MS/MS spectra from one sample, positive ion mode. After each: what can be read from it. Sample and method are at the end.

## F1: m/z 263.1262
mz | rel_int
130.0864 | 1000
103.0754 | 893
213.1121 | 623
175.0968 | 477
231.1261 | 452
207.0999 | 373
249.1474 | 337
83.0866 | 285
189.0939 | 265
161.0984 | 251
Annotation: Best ion formula, uncertain: C13H20NaO4+. The call may need more than this one scan. Some main peaks are unassigned, so the spectrum may be mixed. Observed at 2.2 min.

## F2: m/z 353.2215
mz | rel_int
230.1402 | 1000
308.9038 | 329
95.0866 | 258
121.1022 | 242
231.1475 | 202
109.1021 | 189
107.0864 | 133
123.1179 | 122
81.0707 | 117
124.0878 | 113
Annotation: Low-mass fragments fit 123.1179 C9H15+, 121.1022 C9H13+, 109.1021 C8H13+, 107.0864 C8H11+, 95.0866 C7H11+, 81.0707 C6H9+. No formula scored well. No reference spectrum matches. Observed at 4.1 min.

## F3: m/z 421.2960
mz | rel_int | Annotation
147.0442 | 1000 | C9H7O2+
95.0856 | 429 | C7H11+
109.1013 | 330 | C8H13+
81.0701 | 312 | C6H9+
165.0548 | 284 | C9H9O3+
83.0857 | 247 | C6H11+
97.1013 | 223 | C7H13+
123.1170 | 198 | C9H15+
148.0474 | 122 | 
111.1173 | 76 | C8H15+
Annotation: [M+H]+ of C25H40O5; a weak lead is O=C(C=Cc1ccc(O)cc1)OC(CCCCCCO)CCCCCCCCCO or something close to it. (p = 0.51). Observed at 5.0 min.
Candidates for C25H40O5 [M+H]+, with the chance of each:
32% O=C(C=Cc1ccc(O)cc1)OC(CCCCCCO)CCCCCCCCCO
68% not listed

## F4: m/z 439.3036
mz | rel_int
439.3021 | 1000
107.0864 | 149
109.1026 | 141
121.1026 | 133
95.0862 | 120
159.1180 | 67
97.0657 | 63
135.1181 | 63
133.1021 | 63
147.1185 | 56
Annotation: Low-mass fragments fit 159.1180 C12H15+, 135.1181 C10H15+, 133.1021 C10H13+, 107.0864 C8H11+, 97.0657 C6H9O+, 95.0862 C7H11+. No formula scored well. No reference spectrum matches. Observed at 4.3 min.

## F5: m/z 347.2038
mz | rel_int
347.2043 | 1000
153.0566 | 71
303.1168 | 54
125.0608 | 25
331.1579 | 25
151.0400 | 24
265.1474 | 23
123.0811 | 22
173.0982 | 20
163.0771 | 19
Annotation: Composition C15H32NaO7+; not identified further. This ion alone may not settle the call. Observed at 2.4 min.

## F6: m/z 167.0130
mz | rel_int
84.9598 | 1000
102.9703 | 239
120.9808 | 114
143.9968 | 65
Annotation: Reads as inorganic or metal-containing ion. (p = 0.80). Observed at 3.5 min.

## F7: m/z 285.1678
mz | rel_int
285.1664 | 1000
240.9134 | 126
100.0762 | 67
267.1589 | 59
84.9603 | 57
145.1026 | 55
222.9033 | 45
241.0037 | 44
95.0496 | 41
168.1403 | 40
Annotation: No formula scored well. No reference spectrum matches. Observed at 1.6 min.

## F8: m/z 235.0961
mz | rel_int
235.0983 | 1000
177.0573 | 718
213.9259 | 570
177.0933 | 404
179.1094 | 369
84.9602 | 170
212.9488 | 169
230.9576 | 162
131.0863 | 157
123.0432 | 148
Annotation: Low-mass fragments fit 131.0863 C10H11+. No formula scored well. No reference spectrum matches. Observed at 1.9 min.

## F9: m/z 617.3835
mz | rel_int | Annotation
147.0442 | 1000 | C9H7O2+
165.0548 | 621 | C9H9O3+
123.0441 | 468 | C7H7O2+
95.0857 | 162 | C7H11+
205.1587 | 148 | C14H21O+
89.0598 | 140 | 
201.1643 | 133 | C15H21+
109.1014 | 122 | C8H13+
133.0861 | 116 | 
121.1012 | 110 | C9H13+
Annotation: Best ion formula, uncertain: C39H53O6+. (p = 0.81). Observed at 5.0 min.

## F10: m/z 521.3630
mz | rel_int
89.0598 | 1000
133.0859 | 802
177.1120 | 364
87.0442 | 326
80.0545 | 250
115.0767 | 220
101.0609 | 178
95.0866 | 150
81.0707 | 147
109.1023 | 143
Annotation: Low-mass fragments fit 115.0767 C6H11O2+, 109.1023 C8H13+, 101.0609 C5H9O2+, 95.0866 C7H11+, 89.0598 C4H9O2+, 87.0442 C4H7O2+, 81.0707 C6H9+. Formula candidates: C26H53N2O6S+ (85% of fragment height). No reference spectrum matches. Observed at 4.8 min.

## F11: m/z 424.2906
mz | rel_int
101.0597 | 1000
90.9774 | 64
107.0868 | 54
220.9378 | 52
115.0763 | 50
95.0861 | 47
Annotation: Low-mass fragments fit 115.0763 C6H11O2+, 107.0868 C8H11+. No formula scored well. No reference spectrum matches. Observed at 4.1 min.

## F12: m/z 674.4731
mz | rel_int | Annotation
117.0546 | 1000 | C5H9O3+
117.0923 | 106 | C6H13O2+
89.0606 | 104 | C4H9O2+
133.0876 | 99 | 
447.3553 | 82 | 
118.0591 | 74 | 
175.0986 | 41 | 
Annotation: Best ion formula, uncertain: C32H68NO13+. (p = 0.51). Observed at 4.6 min.

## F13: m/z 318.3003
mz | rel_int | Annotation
318.3003 | 1000 | C18H40NO3+ precursor
123.1169 | 675 | C9H15+
282.2836 | 443 | 
95.0856 | 393 | C7H11+
300.2884 | 352 | C18H38NO2+ loss of H2O
109.1013 | 339 | C8H13+
81.0709 | 337 | C6H9+
84.0446 | 325 | C4H6NO+
301.2207 | 312 | 
107.0855 | 297 | C8H11+
Annotation: Best ion formula, uncertain: C18H40NO3+. (p = 0.87). Observed at 4.9 min.

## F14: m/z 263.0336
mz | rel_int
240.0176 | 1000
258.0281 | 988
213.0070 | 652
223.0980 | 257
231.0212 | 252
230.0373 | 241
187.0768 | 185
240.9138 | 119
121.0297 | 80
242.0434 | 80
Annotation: No formula scored well. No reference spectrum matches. Observed at 1.5 min.

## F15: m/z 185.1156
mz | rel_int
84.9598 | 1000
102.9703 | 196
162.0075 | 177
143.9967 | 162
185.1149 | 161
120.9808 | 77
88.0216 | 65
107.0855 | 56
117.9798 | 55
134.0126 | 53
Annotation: Low-mass fragments fit 107.0855 C8H11+. No formula scored well. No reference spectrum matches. Observed at 2.5 min.

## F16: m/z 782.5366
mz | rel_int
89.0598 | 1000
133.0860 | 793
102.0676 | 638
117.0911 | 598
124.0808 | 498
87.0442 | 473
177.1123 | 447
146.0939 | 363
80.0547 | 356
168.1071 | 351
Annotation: Low-mass fragments fit 89.0598 C4H9O2+, 87.0442 C4H7O2+. No formula scored well. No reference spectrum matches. Observed at 6.9 min.

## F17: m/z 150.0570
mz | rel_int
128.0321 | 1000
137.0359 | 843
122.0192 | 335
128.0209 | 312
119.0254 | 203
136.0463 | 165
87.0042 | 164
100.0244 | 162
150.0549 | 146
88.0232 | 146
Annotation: Best ion formula, uncertain: C8H8NO2+. Some main peaks are unassigned, so the spectrum may be mixed. Observed at 2.9 min.

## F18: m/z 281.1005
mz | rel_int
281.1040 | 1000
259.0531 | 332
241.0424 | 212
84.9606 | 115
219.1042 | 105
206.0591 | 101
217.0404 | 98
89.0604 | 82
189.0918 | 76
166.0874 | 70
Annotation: Low-mass fragments fit 89.0604 C4H9O2+. No formula scored well. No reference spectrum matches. Observed at 1.7 min.

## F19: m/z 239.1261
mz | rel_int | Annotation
103.0754 | 1000 | C5H11O2+
239.1257 | 280 | C13H19O4+ precursor
165.0891 | 209 | 
197.0732 | 156 | 
147.1033 | 132 | 
133.1026 | 130 | 
81.0708 | 109 | C6H9+
221.1212 | 108 | 
223.1564 | 100 | 
107.0865 | 98 | C8H11+
Annotation: Best ion formula, uncertain: C13H19O4+. A better scan would help confirm this. (p = 0.84). Observed at 2.8 min.

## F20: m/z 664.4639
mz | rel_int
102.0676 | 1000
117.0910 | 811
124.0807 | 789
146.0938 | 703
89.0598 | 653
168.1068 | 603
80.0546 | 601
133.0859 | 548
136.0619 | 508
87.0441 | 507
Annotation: Low-mass fragments fit 89.0598 C4H9O2+, 87.0441 C4H7O2+. No formula scored well. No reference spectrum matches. Observed at 7.0 min.

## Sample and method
Source: Zea mays with Bacillus subtilis
MS platform: Q-Exactive
Preparation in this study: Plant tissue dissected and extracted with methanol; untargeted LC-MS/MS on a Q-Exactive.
Treatment: Bacillus subtilis inoculation
Material: corn plant tissue
Extract: methanol
Project: Corn-Bacillus Interaction V
Repository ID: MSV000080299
